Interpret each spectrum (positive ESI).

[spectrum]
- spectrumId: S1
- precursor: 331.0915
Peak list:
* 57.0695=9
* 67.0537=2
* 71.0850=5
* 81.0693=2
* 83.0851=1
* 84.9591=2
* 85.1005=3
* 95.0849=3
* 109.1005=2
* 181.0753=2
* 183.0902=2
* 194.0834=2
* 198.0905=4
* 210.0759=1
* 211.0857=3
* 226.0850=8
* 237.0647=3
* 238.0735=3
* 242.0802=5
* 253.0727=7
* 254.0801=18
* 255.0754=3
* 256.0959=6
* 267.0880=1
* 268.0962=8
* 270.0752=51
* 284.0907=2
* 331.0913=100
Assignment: Composition C16H15N2O6+; not identified further. A better scan would help confirm this. tR 9.9 min.

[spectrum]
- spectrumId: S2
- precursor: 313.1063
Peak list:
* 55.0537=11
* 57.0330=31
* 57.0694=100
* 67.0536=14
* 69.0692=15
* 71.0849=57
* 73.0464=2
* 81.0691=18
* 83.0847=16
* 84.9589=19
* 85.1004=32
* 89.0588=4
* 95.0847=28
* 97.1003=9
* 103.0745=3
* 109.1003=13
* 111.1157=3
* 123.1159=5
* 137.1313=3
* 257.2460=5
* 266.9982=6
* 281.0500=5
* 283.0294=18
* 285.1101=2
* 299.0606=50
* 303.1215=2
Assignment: Ion formula probably C18H17O5+. This spectrum alone may not be enough to confirm it. Confidence 0.72. tR 9.9 min.
Structure candidates for C18H16O5 [M+H]+, most likely first: Puerol B, COc1ccc(C2=CC(=O)OC2Cc2ccc(O)cc2)c(O)c1 0.12 | COc1cc(O)ccc1C1=CC(=O)OC1Cc1ccc(O)cc1 0.04 | not listed 0.84
Peak formulas, by exact mass: 55.0537: C4H7+ | 57.0330: C3H5O+ | 57.0694: C4H9+ | 67.0536: C5H7+ | 69.0692: C5H9+ | 81.0691: C6H9+ | 83.0847: C6H11+ | 95.0847: C7H11+

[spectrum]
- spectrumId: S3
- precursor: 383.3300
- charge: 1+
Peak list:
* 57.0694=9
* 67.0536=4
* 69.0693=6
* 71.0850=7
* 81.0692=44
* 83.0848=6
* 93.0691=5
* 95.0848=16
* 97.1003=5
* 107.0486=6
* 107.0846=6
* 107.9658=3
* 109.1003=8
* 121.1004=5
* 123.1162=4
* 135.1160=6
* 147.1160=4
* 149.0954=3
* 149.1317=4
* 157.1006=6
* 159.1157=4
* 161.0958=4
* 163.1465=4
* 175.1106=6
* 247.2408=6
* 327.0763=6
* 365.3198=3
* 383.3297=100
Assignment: [M+H]+ of C27H42O; a weak lead is 3,5-cholestadien-7-one, CC(C)CCCC(C)C1CCC2C3C(=O)C=C4C=CCCC4(C)C3CCC12C or something close to it. Class: Steroids and steroid derivatives. Confidence 0.51. tR 9.9 min.
Structure candidates for C27H42O [M+H]+, most likely first: 3,5-cholestadien-7-one, CC(C)CCCC(C)C1CCC2C3C(=O)C=C4C=CCCC4(C)C3CCC12C 0.41 | CC(C)CCCC(C)C1CCC2C3=CC=C4CC(=O)CCC4(C)C3CCC21C 0.20 | CC(C)CCCC(C)C1CCC2C3=CC(=O)C4CC=CCC4(C)C3CCC21C 0.06 | not listed 0.33
Peak formulas, by exact mass: 57.0694: C4H9+ | 67.0536: C5H7+ | 69.0693: C5H9+ | 71.0850: C5H11+ | 81.0692: C6H9+ | 83.0848: C6H11+ | 93.0691: C7H9+ | 95.0848: C7H11+ | 97.1003: C7H13+ | 107.0486: C7H7O+ | 107.0846: C8H11+ | 109.1003: C8H13+ | 121.1004: C9H13+ | 123.1162: C9H15+ | 135.1160: C10H15+ | 147.1160: C11H15+ | 149.0954: C10H13O+ | 149.1317: C11H17+ | 157.1006: C12H13+ | 159.1157: C12H15+ | 161.0958: C11H13O+ | 163.1465: C12H19+ | 175.1106: C12H15O+ | 247.2408: C18H31+ | 383.3297: precursor

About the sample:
Species: Homo sapiens
Instrument: Orbitrap Fusion Lumos
Preparation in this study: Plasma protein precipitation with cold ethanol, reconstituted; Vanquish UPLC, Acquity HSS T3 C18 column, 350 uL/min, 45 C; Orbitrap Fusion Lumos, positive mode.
Method: C18 HSS T3, positive mode
Extract: cold ethanol protein precipitation
Material: plasma (NIST SRM 1950)
Project: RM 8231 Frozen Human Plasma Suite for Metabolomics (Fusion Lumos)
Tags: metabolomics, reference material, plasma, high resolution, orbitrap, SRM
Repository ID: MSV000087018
